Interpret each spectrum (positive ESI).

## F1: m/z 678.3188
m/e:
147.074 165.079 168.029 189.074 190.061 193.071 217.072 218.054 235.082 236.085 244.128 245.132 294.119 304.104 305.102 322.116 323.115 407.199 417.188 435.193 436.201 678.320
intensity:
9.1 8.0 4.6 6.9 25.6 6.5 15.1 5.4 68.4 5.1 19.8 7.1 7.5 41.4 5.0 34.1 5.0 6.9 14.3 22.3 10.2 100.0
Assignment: Tentative composition C29H44N9O10+. Confidence 0.84. Eluted at 1.5 min.
Assigned peaks: 678.320: C29H44N9O10+ (precursor); 217.072: C10H9N4O2+; 190.061: C9H8N3O2+; 165.079: C9H11NO2+•

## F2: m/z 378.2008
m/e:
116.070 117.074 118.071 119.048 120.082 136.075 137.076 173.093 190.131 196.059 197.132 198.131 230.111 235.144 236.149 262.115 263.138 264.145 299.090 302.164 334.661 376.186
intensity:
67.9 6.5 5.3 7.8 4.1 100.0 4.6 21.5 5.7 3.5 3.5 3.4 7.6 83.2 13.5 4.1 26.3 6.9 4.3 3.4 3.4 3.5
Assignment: [M+H]+ of C19H27N3O5; a weak lead is Tyr-Val-Pro, CC(C)C(NC(=O)C(N)Cc1ccc(O)cc1)C(=O)N1CCCC1C(=O)O or something close to it. Confidence 0.66. Eluted at 1.5 min.
Assigned peaks: 263.138: C14H19N2O3+; 235.144: C13H19N2O2+; 173.093: C10H11N3+•; 136.075: C8H10NO+; 119.048: C8H7O+; 116.070: C5H10NO2+
Possible structures for C19H27N3O5 [M+H]+ (probability): 0.66 Tyr-Val-Pro, CC(C)C(NC(=O)C(N)Cc1ccc(O)cc1)C(=O)N1CCCC1C(=O)O; 0.06 Val-Tyr-Pro, CC(C)C(N)C(=O)NC(Cc1ccc(O)cc1)C(=O)N1CCCC1C(=O)O; 0.28 none of these

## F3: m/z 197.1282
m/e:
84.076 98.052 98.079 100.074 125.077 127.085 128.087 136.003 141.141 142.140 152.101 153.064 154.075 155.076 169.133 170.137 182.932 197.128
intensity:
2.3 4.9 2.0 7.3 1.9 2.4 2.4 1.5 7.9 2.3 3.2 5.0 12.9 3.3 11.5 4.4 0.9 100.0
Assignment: C10H17N2O2+; most likely C10H16N2O2 as [M+H]+. No structure assigned. Eluted at 1.6 min.

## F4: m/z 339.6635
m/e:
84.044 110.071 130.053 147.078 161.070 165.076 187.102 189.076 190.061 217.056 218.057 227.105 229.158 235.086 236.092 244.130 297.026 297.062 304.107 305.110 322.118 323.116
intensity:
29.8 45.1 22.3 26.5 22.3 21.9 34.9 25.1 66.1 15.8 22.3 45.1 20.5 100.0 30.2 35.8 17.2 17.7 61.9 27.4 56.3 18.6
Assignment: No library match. No confident formula. By mass alone: 84.044 C4H6NO+. Eluted at 1.6 min.

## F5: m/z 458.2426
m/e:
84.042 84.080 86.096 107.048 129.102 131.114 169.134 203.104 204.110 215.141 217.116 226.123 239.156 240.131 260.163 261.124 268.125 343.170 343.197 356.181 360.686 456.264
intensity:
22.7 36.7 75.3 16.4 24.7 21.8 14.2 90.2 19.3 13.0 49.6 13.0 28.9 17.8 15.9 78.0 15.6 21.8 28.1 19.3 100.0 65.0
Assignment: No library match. No confident formula. By mass alone: 86.096 C5H12N+, 84.080 C5H10N+. Eluted at 1.6 min.

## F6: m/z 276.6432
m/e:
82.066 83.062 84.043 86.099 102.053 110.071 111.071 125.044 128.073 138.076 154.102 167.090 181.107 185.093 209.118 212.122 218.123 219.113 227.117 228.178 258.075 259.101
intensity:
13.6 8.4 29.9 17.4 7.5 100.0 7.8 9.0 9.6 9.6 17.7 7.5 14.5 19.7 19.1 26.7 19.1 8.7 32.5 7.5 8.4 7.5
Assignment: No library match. No confident formula. Eluted at 1.6 min.

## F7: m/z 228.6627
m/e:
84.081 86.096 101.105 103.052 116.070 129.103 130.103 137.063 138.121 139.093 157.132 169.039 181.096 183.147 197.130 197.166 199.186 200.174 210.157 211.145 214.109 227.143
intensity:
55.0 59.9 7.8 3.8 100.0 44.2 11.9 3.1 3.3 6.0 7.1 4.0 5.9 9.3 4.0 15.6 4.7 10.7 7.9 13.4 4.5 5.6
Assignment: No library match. No confident formula. Eluted at 1.6 min.

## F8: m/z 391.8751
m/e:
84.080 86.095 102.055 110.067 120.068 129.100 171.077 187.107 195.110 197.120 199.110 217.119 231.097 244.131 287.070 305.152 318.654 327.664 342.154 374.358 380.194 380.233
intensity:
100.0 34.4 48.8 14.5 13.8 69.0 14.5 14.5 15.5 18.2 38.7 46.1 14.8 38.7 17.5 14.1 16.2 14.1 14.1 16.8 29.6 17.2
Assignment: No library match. No confident formula. By mass alone: 102.055 C4H8NO2+, 86.095 C5H12N+, 84.080 C5H10N+. Eluted at 1.6 min.

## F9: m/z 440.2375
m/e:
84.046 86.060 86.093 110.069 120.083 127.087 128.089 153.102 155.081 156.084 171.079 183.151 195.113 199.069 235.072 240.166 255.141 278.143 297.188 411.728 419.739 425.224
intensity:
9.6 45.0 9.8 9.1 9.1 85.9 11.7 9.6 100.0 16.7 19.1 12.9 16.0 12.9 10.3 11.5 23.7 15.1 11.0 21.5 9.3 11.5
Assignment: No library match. No confident formula. By mass alone: 127.087 C6H11N2O+, 86.060 C4H8NO+. Eluted at 1.6 min.

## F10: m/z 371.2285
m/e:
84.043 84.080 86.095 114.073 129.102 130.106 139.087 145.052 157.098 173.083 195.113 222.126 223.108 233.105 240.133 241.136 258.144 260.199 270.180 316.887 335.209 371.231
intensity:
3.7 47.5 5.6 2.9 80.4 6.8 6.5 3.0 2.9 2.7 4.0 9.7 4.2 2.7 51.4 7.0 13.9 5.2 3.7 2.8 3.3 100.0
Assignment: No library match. Tentative formulas, best first: C17H31N4O5+ (80% of fragment height). By mass alone: 139.087 C7H11N2O+, 86.095 C5H12N+, 84.080 C5H10N+. Eluted at 1.7 min.

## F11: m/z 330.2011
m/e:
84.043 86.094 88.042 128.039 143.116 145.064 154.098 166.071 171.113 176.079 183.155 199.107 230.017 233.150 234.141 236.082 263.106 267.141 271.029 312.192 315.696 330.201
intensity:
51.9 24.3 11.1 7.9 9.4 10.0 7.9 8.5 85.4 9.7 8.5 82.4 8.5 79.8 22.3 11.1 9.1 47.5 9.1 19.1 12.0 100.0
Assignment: Tentative composition C15H28N3O5+. Confidence 0.59. Eluted at 1.7 min.
Assigned peaks: 330.201: C15H28N3O5+ (precursor); 312.192: C15H26N3O4+ loss of H2O; 233.150: C10H21N2O4+ loss of C5H7NO; 199.107: C9H15N2O3+; 171.113: C8H15N2O2+; 166.071: C5H12NO5+; 145.064: C10H9O+; 84.043: C4H6NO+

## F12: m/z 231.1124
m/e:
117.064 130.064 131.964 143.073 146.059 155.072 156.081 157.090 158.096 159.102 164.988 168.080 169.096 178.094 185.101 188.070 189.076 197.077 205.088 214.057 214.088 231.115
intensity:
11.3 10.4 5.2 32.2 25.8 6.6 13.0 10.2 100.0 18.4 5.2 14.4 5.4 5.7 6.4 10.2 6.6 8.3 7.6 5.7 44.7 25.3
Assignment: Likely Tetrahydroharman-3-carboxylic acid, CC1NC(C(=O)O)Cc2c1[nH]c1ccccc21 (C13H14N2O2, [M+H]+). Class: Harmala alkaloids. Confidence 0.83. Eluted at 1.7 min.
Assigned peaks: 188.070: C11H10NO2+ loss of C2H5N; 168.080: C12H10N+ loss of CH5NO2; 158.096: C11H12N+ loss of C2H3NO2; 156.081: C11H10N+ loss of C2H5NO2; 146.059: C9H8NO+ loss of C4H7NO; 143.073: C10H9N+•; 130.064: C9H8N+ indolylmethyl (quinolinium); 117.064: C4H9N2O2+
Possible structures for C13H14N2O2 [M+H]+ (probability): 0.83 Tetrahydroharman-3-carboxylic acid, CC1NC(C(=O)O)Cc2c1[nH]c1ccccc21; 0.17 none of these

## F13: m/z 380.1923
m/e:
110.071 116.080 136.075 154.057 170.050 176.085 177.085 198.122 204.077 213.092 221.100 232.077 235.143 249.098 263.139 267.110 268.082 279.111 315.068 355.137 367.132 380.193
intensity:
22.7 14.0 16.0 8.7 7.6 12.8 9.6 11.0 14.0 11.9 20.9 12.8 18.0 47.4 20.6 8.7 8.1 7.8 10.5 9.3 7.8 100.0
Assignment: C17H26N5O5+; most likely C17H25N5O5 as [M+H]+. No structure assigned. A better scan would help confirm this. Confidence 0.76. Eluted at 1.8 min.
Assigned peaks: 380.193: C17H26N5O5+ (precursor); 268.082: C15H12N2O3+•; 263.139: C14H19N2O3+; 249.098: C11H13N4O3+; 235.143: C13H19N2O2+; 213.092: C14H13O2+; 198.122: C9H16N3O2+; 136.075: C8H10NO+; 110.071: C5H8N3+
Possible structures (probability): 0.04 CC(C)CC(NC(=O)C(Cc1cnc[nH]1)NC(=O)C1CCC(=O)N1)C(=O)O as [M+H]+ (in silico); 0.04 CCC(C)C(NC(=O)C(Cc1cnc[nH]1)NC(=O)C1CCC(=O)N1)C(=O)O as [M+H]+ (in silico); 0.03 CCC(C)C(NC(=O)C(Cc1cnc[nH]1)NC(=O)C(N)CCC(=O)O)C(=O)O as [M+H-H2O]+; 0.89 none of these

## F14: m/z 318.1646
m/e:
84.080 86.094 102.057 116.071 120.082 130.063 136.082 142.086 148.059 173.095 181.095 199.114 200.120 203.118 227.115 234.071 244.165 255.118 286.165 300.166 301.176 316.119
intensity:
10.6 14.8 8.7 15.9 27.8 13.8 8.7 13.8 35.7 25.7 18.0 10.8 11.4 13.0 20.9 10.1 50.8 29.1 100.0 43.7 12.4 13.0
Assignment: Tentative composition C13H24N3O6+. A better scan would help confirm this. Much of the strong signal is not assigned to this ion. Eluted at 1.8 min.

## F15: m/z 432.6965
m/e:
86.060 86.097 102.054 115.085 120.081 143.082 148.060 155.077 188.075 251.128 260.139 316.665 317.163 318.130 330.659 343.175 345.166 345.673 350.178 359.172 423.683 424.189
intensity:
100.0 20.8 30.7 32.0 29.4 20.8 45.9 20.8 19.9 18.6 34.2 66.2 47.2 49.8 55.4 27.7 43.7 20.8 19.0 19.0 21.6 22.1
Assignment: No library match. No confident formula. By mass alone: 120.081 C8H10N+, 102.054 C4H8NO2+, 86.097 C5H12N+, 86.060 C4H8NO+. Eluted at 1.8 min.

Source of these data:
Species named by the depositors: Homo sapiens
Acquired on: maXis
Preparation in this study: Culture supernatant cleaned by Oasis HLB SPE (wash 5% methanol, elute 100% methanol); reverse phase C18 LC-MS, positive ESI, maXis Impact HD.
Strain: Streptococcus sp. AC15
Setting: aerobic
Extract: SPE, 100% methanol elution
Medium: brain heart infusion broth
Method: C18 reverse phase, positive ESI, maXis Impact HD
Material: culture supernatant
Title: HMP cultures full set
